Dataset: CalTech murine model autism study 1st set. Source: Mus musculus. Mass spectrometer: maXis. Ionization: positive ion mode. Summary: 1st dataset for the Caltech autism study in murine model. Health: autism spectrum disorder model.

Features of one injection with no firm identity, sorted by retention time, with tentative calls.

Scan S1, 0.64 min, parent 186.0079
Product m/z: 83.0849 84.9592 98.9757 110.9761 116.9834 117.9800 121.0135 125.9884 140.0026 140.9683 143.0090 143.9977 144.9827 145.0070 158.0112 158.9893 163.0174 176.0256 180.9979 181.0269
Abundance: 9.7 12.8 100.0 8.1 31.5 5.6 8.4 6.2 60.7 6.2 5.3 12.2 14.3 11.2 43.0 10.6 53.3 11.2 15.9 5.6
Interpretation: Likely calcium adduct ion: CaC6H7N2ONa+.

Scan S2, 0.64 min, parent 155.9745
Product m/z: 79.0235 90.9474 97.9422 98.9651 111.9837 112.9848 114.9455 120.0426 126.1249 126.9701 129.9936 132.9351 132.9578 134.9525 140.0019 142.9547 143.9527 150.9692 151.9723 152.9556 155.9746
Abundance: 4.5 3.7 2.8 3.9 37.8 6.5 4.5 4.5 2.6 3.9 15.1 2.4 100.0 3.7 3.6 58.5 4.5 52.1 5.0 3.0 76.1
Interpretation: Reads as inorganic or metal-containing ion.

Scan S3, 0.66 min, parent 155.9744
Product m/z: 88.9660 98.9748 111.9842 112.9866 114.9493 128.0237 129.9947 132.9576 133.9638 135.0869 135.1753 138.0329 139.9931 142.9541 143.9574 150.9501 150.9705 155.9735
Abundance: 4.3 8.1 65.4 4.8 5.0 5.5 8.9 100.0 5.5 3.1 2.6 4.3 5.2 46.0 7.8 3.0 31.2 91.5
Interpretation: Reads as inorganic or metal-containing ion.

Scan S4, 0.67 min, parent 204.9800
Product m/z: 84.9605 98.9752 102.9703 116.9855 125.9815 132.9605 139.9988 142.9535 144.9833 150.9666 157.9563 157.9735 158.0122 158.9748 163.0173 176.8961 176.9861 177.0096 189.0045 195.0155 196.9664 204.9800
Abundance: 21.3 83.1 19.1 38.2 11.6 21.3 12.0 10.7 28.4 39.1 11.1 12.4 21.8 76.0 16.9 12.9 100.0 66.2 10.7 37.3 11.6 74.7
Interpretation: Precursor loses CH2O2 to 158.9748. Tentative formulas, best first: C8H7Cl2O2+, score 0.09. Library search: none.

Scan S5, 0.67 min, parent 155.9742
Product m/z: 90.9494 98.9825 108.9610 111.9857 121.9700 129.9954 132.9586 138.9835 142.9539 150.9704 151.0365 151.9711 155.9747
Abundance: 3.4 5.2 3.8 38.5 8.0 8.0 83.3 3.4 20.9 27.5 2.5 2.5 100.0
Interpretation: Reads as inorganic or metal-containing ion.

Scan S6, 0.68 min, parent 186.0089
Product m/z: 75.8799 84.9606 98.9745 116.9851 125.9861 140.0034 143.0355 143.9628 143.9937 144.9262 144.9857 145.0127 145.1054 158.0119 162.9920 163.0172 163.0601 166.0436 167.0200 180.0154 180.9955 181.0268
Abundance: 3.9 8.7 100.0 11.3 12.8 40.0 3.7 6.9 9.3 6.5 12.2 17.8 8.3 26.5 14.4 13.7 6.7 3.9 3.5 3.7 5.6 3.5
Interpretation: Likely calcium adduct ion: CaC6H7N2ONa+.

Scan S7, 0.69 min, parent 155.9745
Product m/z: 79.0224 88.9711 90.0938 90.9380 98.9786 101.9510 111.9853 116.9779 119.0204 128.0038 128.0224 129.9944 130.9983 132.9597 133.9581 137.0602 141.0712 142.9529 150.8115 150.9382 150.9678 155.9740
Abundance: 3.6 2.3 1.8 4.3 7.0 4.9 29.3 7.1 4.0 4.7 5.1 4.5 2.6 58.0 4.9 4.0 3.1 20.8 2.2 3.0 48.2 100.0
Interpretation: Reads as inorganic or metal-containing ion.

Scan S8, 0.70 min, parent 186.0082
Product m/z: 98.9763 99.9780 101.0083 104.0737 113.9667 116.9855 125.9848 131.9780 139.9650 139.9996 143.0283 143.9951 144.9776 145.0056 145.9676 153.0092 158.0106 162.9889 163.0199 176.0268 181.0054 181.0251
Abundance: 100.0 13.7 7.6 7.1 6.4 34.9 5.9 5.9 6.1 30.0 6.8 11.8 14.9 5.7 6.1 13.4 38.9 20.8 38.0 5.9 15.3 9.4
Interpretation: Likely calcium adduct ion: CaC6H7N2ONa+.

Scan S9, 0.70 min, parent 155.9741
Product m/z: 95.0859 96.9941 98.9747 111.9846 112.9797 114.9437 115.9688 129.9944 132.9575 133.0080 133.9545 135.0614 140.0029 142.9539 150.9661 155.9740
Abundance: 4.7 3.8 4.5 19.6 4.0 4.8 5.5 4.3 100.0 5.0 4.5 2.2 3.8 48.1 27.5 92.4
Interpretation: Reads as inorganic or metal-containing ion.

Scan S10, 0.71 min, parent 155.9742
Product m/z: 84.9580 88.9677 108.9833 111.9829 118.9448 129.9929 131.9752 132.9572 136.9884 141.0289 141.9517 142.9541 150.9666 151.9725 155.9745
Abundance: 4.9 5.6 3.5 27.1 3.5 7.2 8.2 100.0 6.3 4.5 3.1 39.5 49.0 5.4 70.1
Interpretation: Reads as inorganic or metal-containing ion.

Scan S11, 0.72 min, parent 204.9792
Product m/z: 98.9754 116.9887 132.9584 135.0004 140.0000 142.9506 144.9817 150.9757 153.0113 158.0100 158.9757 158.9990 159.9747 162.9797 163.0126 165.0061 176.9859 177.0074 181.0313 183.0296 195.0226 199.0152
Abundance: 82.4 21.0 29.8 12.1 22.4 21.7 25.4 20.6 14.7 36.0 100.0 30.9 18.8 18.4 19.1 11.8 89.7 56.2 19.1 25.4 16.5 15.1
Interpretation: Formula: undetermined. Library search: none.

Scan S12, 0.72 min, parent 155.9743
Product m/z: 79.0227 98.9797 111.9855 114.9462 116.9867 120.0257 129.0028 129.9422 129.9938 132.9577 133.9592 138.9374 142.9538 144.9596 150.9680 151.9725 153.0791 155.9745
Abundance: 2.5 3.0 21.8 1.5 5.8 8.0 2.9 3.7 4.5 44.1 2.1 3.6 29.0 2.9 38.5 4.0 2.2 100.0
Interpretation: Reads as inorganic or metal-containing ion.

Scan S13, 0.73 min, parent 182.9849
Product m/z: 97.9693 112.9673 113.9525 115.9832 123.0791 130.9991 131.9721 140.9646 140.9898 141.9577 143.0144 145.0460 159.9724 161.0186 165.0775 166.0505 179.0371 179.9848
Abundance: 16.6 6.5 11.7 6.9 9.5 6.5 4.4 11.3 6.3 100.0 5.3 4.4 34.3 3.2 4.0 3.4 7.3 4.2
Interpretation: Reads as inorganic or metal-containing ion. This scan alone may not settle the call.

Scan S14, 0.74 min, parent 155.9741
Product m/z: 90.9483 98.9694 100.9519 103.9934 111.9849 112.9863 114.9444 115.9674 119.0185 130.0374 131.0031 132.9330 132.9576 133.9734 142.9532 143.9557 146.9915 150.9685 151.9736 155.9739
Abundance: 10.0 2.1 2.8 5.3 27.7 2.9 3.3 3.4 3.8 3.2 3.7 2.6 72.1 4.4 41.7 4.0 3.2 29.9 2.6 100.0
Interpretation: Reads as inorganic or metal-containing ion.

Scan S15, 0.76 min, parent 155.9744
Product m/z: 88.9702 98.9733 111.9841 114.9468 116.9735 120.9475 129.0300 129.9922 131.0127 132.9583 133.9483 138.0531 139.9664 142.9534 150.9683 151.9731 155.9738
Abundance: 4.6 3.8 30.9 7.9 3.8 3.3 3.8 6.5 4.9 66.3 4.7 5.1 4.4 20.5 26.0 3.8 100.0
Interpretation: Reads as inorganic or metal-containing ion.
